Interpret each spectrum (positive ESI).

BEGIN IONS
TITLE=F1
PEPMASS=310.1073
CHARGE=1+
44.0501 15 C2H6N+
103.0539 12 C8H7+
107.0866 2
119.0492 41 C8H7O+
120.0458 4
210.0886 3
222.0886 10
250.0855 26 C16H12NO2+ (C2H4O2 lost)
292.0966 100 C18H14NO3+ (H2O lost)
310.1066 29 C18H16NO4+ (precursor)
END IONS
[M+H]+ of C18H15NO4; best candidate, uncertain: O=C(O)CCc1nc(-c2ccc(O)cc2)c(-c2ccccc2)o1. Likely class: Azoles. (p = 0.53).
Candidates for C18H15NO4 [M+H]+, with the chance of each: 0.53 O=C(O)CCc1nc(-c2ccc(O)cc2)c(-c2ccccc2)o1; 0.11 O=C(O)CCc1nc(-c2ccccc2)c(-c2ccc(O)cc2)o1; 0.36 not listed

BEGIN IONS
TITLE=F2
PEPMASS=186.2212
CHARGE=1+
41.0387 11 C3H5+
56.9423 2
57.0337 4
57.0708 34
65.0114 2
74.0970 13 C4H12N+
81.0690 2
82.0179 3
84.9578 3
85.0140 2
86.0965 7 C5H12N+
95.0845 2
96.9207 4
109.9810 2
110.9059 5
125.9619 2
127.8858 4
128.1435 2 C8H18N+ (C4H10 lost)
130.1592 29 C8H20N+ (C4H8 lost)
141.9270 1
144.8628 2
186.2213 100 C12H28N+ (precursor)
END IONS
Ion formula probably C12H28N+. The call may need more than this one scan. (p = 0.84).

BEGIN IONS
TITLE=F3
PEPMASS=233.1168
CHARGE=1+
41.0394 2
65.0368 3
67.9355 4
69.0345 11
72.9370 2
121.0278 22 C7H5O2+
131.0853 3
149.0591 100 C9H9O2+ (C5H8O lost)
168.8664 10
177.0886 5
205.1205 25
END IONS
Ion formula probably C14H17O3+. The call may need more than this one scan. (p = 0.84).
Candidates for C14H18O4 [M+H-H2O]+, with the chance of each: 0.34 5-(4-ethoxyphenyl)-3-methyl-5-oxopentanoic acid, CCOc1ccc(C(=O)CC(C)CC(=O)O)cc1; 0.66 not listed

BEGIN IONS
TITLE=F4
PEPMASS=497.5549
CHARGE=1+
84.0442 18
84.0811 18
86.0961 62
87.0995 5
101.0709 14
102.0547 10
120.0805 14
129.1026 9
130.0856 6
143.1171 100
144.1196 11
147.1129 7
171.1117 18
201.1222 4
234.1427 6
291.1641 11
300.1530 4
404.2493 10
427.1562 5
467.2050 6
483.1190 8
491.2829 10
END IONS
Fragments with one fitting formula: 147.1129 C6H15N2O2+, 129.1026 C6H13N2O+, 120.0805 C8H10N+, 102.0547 C4H8NO2+, 101.0709 C4H9N2O+, 86.0961 C5H12N+, 84.0811 C5H10N+, 84.0442 C4H6NO+. Commonly read as 86.0961 (leucine or isoleucine immonium), 84.0811 (lysine or pipecolate immonium), 84.0442 (glutamate or glutamine fragment), though other structures fit.

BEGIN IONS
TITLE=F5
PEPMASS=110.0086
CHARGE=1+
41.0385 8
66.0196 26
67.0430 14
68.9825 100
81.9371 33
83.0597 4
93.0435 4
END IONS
Reads as inorganic or metal-containing ion. (p = 0.80).

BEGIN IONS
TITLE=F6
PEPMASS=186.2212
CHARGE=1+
41.0386 20 C3H5+
43.0174 5
44.0197 4
44.0495 6 C2H6N+
51.9398 5
55.0540 10 C4H7+
57.0700 50 C4H9+
74.0962 47 C4H12N+
86.0950 2
93.0551 8
97.0642 10
104.0693 3
109.9719 7
115.0530 2
128.1403 9
130.1585 36 C8H20N+ (C4H8 lost)
138.9785 3
140.1432 6
141.9932 4
157.0989 3
157.9116 6
186.2206 100 C12H28N+ (precursor)
END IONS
Ion formula probably C12H28N+. The call may need more than this one scan. (p = 0.84).

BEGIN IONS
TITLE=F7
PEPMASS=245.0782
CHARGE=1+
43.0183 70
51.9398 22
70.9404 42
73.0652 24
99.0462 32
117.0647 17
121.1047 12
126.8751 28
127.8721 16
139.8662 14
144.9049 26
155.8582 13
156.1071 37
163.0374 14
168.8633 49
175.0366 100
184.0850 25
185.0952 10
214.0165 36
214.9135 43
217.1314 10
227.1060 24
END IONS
Ion formula probably C12H14NaO4+. Some main peaks are unassigned, so the spectrum may be mixed.

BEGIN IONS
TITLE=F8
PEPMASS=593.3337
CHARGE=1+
70.0659 2 C4H8N+
75.0557 1 C2H7N2O+
87.0558 1 C3H7N2O+
123.0802 1
142.9387 1
211.1143 1
238.0568 1
322.1833 1
343.1628 11
344.1717 20 C19H24N2O4+•
345.1761 1
355.0641 2
356.0706 1
412.1805 1
413.1213 1
449.2199 1 C30H29N2O2+
468.2043 1
468.2482 18 C26H34N3O5+
469.2518 10
470.2588 2
501.9321 1
593.3317 100 C33H45N4O6+ (precursor)
END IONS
Ion C33H45N4O6+, likely [M+H]+ of C33H44N4O6; structure open. Likely class: Tetrapyrroles and derivatives. (p = 0.72).
Candidates for C33H44N4O6 [M+H]+, with the chance of each: 0.19 CCC1=C(C)C(Cc2[nH]c(C=C3N=C(CC4NC(=O)C(C)C4CC)C(C)=C3CCC(=O)O)c(CCC(=O)O)c2C)NC1=O (in silico); 0.81 not listed

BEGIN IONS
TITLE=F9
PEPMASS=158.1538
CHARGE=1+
41.0390 38 C3H5+
43.0549 5 C3H7+
44.0502 3
44.9920 2
46.0294 100 CH4NO+
55.0542 7 C4H7+
57.0702 87 C4H9+
57.9345 5
60.9864 2
72.9858 6
96.9369 5
98.9596 3
102.0915 43 C5H12NO+ (C4H8 lost)
116.1084 2
158.1524 21 C9H20NO+ (precursor)
END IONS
Ion formula probably C9H20NO+. The call may need more than this one scan. (p = 0.83).

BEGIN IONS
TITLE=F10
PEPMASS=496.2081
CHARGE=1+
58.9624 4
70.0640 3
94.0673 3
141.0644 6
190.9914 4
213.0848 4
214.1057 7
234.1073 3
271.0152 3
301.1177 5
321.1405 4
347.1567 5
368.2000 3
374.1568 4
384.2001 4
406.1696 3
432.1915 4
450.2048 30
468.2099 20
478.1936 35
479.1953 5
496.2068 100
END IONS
Ion formula probably C26H30N3O7+.

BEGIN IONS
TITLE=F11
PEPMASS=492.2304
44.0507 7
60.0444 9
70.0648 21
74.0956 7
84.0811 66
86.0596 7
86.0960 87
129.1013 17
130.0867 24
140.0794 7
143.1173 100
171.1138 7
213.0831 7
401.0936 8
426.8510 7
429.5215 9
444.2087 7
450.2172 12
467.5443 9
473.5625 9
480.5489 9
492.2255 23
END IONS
Fragments with one fitting formula: 143.1173 C7H15N2O+, 86.0960 C5H12N+, 86.0596 C4H8NO+, 84.0811 C5H10N+, 74.0956 C4H12N+, 70.0648 C4H8N+, 60.0444 C2H6NO+. Commonly read as 86.0960 (leucine or isoleucine immonium), 84.0811 (lysine or pipecolate immonium), 70.0648 (proline immonium), though other structures fit.

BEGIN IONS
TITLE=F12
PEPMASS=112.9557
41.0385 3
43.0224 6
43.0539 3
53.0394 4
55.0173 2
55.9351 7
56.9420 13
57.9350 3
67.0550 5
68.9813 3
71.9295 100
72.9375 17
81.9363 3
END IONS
Reads as inorganic or metal-containing ion. (p = 0.80).

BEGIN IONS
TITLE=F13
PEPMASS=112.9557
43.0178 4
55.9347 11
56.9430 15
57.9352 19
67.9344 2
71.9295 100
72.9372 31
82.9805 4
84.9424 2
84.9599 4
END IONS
Reads as inorganic or metal-containing ion. (p = 0.80).

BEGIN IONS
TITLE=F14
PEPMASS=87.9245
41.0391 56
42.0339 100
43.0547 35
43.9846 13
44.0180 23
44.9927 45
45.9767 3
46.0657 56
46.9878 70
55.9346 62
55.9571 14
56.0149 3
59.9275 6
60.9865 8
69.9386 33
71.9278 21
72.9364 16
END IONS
Unknown.

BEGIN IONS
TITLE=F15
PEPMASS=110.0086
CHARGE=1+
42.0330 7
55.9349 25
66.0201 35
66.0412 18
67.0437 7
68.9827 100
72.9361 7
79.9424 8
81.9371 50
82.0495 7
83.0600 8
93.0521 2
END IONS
Reads as inorganic or metal-containing ion. (p = 0.80).

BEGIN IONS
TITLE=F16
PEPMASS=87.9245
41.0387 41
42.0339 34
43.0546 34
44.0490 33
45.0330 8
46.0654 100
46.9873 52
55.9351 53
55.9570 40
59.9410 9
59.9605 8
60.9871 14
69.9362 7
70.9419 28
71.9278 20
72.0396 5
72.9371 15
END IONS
No confident match or formula.

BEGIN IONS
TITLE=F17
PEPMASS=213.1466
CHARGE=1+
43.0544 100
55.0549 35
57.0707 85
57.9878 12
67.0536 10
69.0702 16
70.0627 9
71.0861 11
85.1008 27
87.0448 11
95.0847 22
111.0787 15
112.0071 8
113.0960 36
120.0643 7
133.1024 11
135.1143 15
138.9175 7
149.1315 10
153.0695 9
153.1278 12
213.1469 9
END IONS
Fragments with one fitting formula: 149.1315 C11H17+, 113.0960 C7H13O+, 95.0847 C7H11+, 85.1008 C6H13+, 67.0536 C5H7+, 43.0544 C3H7+.

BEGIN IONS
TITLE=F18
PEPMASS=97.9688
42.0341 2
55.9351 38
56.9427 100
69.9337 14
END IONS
Reads as inorganic or metal-containing ion. (p = 0.80).

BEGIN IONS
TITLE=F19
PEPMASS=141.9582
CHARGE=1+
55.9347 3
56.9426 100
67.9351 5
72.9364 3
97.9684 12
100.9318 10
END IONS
Reads as inorganic or metal-containing ion. (p = 0.80).

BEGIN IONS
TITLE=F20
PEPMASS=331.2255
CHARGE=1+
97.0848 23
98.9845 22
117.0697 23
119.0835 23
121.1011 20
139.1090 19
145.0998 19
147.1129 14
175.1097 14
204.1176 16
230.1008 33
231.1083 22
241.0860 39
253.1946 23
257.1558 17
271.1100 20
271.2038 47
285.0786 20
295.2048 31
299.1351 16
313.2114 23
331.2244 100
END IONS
Precursor loses 2 H2O to 295.2048, C2H4O2 to 271.2038. Fragments with one fitting formula: 121.1011 C9H13+, 117.0697 C9H9+.

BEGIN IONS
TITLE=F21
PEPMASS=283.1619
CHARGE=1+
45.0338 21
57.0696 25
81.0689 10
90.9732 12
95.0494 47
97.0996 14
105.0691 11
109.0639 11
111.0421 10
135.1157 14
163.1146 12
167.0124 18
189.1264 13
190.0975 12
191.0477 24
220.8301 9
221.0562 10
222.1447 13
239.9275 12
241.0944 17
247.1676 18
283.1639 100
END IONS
Fragments with one fitting formula: 57.0696 C4H9+, 45.0338 C2H5O+.

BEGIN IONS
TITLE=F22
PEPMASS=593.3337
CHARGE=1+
70.0644 1 C4H8N+
71.0682 1
83.0861 1
211.1126 1
245.1227 1
301.1495 1
325.1473 1
343.1642 9 C19H23N2O4+
344.1712 18 C19H24N2O4+•
345.1732 2
350.1494 1 C20H20N3O3+
355.0684 1
372.1046 1
426.7437 1
468.2484 10 C26H34N3O5+
469.2533 7
470.2546 1
570.7194 1
572.5955 1
576.2825 1
587.6992 1
593.3329 100 C33H45N4O6+ (precursor)
END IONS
Ion C33H45N4O6+, likely [M+H]+ of C33H44N4O6; structure open. Likely class: Tetrapyrroles and derivatives. (p = 0.72).
Candidates for C33H44N4O6 [M+H]+, with the chance of each: 0.19 CCC1=C(C)C(Cc2[nH]c(C=C3N=C(CC4NC(=O)C(C)C4CC)C(C)=C3CCC(=O)O)c(CCC(=O)O)c2C)NC1=O (in silico); 0.81 not listed

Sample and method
Source: Homo sapiens
Instrument: 6545 Q-TOF LC/MS
Study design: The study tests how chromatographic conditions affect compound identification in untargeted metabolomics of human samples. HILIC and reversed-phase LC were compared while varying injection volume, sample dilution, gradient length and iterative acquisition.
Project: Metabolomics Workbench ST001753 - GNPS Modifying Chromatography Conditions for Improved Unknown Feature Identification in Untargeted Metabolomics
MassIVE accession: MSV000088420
